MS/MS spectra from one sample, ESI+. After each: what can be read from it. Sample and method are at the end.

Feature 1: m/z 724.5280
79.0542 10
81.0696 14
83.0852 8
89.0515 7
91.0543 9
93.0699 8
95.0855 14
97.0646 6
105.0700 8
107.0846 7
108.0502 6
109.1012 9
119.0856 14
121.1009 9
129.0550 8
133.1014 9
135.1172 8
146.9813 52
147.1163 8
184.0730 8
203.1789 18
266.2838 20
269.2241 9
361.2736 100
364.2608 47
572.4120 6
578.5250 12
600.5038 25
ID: Likely formula C41H74NO7P ([M+H]+, ion C41H75NO7P+). Confidence 0.98. Eluted at 1616 s.
Peak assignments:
79.0542 C6H7+
81.0696 C6H9+
83.0852 C6H11+
91.0543 C7H7+
93.0699 C7H9+
95.0855 C7H11+
97.0646 C6H9O+
105.0700 C8H9+
107.0846 C8H11+
109.1012 C8H13+
119.0856 C9H11+
121.1009 C9H13+
129.0550 C6H9O3+
133.1014 C10H13+
135.1172 C10H15+
147.1163 C11H15+
184.0730 C5H15NO4P+
203.1789 C15H23+
266.2838 C18H36N+
361.2736 C23H37O3+
364.2608 C18H39NO4P+

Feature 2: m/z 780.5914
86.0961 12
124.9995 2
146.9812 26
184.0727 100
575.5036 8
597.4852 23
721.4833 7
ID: Tentative composition C45H83NO7P+. Eluted at 1623 s.
Peak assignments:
86.0961 C5H12N+
184.0727 C5H15NO4P+
575.5036 C37H67O4+

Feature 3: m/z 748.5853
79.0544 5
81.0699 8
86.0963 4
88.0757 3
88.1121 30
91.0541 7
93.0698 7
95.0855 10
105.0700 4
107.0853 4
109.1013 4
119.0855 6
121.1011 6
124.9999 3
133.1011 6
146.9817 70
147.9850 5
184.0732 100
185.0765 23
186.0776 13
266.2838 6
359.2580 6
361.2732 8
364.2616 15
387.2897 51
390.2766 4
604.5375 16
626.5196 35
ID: Likely formula C41H82NO8P ([M+H]+, ion C41H83NO8P+). Confidence 0.76. Eluted at 1610 s.
Peak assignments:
79.0544 C6H7+
81.0699 C6H9+
88.1121 C5H14N+
91.0541 C7H7+
93.0698 C7H9+
95.0855 C7H11+
105.0700 C8H9+
107.0853 C8H11+
109.1013 C8H13+
119.0855 C9H11+
121.1011 C9H13+
133.1011 C10H13+
184.0732 C5H15NO4P+
266.2838 C18H36N+
359.2580 C23H35O3+
361.2732 C23H37O3+
364.2616 C25H34NO+
387.2897 C25H39O3+

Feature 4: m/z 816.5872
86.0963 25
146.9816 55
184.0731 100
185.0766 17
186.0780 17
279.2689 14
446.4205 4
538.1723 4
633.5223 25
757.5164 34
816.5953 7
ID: Tentative composition C46H84NNaO7P+. Class: Glycerophospholipids. Confidence 0.73. Eluted at 1614 s.
Peak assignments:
86.0963 C5H12N+
146.9816 C2H5NaO4P+

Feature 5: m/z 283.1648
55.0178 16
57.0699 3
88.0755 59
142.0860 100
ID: Tentative composition C14H23N2O4+. Confidence 0.74. Eluted at 1615 s.
Peak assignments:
55.0178 C3H3O+
88.0755 C4H10NO+
142.0860 C7H12NO2+

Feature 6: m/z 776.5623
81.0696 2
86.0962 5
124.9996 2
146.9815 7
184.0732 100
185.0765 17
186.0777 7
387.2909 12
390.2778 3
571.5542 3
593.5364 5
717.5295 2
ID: Tentative composition C45H79NO7P+. A better scan would help confirm this. Confidence 0.69. Eluted at 1614 s.
Peak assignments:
86.0962 C5H12N+
184.0732 C5H15NO4P+
387.2909 C28H37N+•

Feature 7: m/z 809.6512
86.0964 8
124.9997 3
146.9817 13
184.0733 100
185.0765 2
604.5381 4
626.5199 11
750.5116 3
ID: A weak lead: SM 42:4;O2, C47H89N2O6P, [M+H]+. This ion alone may not settle the call. Confidence 0.68. Eluted at 1613 s.
Peak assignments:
86.0964 C5H12N+
184.0733 C5H15NO4P+

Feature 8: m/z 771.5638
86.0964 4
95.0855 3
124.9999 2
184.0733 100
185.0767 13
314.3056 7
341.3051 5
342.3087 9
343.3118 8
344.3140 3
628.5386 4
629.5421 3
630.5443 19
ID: Tentative composition C42H80N2O8P+. Confidence 0.79. Eluted at 1622 s.
Peak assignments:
184.0733 C5H15NO4P+
314.3056 C19H40NO2+
341.3051 C21H41O3+
630.5443 C40H72NO4+

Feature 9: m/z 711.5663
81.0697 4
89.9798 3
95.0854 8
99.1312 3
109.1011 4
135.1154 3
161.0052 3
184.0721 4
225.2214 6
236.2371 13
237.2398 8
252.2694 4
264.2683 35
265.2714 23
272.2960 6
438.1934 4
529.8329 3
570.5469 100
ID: Mass differences fit C2H8NO4P to 570.5469. By mass alone: 95.0854 C7H11+. No confident formula. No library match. Eluted at 1623 s.

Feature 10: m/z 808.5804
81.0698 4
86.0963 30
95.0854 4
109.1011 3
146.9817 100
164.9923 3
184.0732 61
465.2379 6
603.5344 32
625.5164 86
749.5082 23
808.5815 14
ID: Likely formula C44H84NO8P ([M+Na]+, ion C44H84NNaO8P+). Class: Glycerophospholipids. Confidence 0.72. Eluted at 1610 s.
Peak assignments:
86.0963 C5H12N+
95.0854 C7H11+
146.9817 C2H5NaO4P+
465.2379 C23H39NaO6P+
603.5344 C39H71O4+
749.5082 C41H75NaO8P+ loss of C3H9N
808.5815 C44H84NNaO8P+ precursor

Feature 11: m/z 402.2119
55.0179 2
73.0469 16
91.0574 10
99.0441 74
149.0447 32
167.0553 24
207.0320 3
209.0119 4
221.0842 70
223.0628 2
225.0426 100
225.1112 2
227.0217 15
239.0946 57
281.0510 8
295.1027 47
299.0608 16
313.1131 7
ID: Likely siloxane background ion. Confidence 0.95. Eluted at 1623 s.

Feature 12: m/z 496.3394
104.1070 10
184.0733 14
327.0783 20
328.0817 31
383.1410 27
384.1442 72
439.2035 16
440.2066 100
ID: Tentative composition C24H51NO7P+. A better scan would help confirm this. Much of the strong signal is not assigned to this ion. Eluted at 1605 s.

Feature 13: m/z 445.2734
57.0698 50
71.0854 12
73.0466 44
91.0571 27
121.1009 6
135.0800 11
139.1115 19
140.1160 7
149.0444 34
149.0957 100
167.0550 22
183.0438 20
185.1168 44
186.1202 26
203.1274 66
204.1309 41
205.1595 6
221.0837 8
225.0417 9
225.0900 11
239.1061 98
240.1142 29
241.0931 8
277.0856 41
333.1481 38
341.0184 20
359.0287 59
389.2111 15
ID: By mass alone: 149.0957 C10H13O+, 149.0444 C5H9O5+, 139.1115 C9H15O+, 135.0800 C9H11O+, 121.1009 C9H13+, 71.0854 C5H11+, 57.0698 C4H9+. Tentative formulas, best first: C22H41N2O5S+ (63% of fragment height). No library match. Eluted at 1615 s.

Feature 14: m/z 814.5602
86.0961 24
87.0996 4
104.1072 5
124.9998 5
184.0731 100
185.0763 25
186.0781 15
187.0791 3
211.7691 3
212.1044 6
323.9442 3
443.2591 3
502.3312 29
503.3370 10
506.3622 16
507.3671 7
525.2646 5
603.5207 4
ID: Likely formula C44H80NO10P ([M+H]+, ion C44H81NO10P+). Confidence 0.74. Eluted at 1610 s.
Peak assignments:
86.0961 C5H12N+
104.1072 C5H14NO+
124.9998 C2H6O4P+
184.0731 C5H15NO4P+
212.1044 C7H19NO4P+

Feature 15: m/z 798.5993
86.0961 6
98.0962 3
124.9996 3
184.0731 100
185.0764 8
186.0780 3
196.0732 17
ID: Tentative composition C45H85NO8P+. Confidence 0.89. Eluted at 1604 s.
Peak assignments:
86.0961 C5H12N+
184.0731 C5H15NO4P+
196.0732 C6H15NO4P+

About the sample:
Organism or sample type: Homo sapiens
Mass spectrometer: Orbitrap Eclipse
Preparation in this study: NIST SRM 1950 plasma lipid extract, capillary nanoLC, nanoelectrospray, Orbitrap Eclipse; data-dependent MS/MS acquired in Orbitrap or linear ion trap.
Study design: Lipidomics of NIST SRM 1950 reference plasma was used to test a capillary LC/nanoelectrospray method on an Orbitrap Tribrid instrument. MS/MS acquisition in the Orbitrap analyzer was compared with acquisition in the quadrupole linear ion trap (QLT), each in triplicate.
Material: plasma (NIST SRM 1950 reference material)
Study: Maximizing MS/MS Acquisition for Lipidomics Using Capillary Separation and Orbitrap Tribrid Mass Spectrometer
Keywords: lipidomics, nanoLC, tribrid instrument
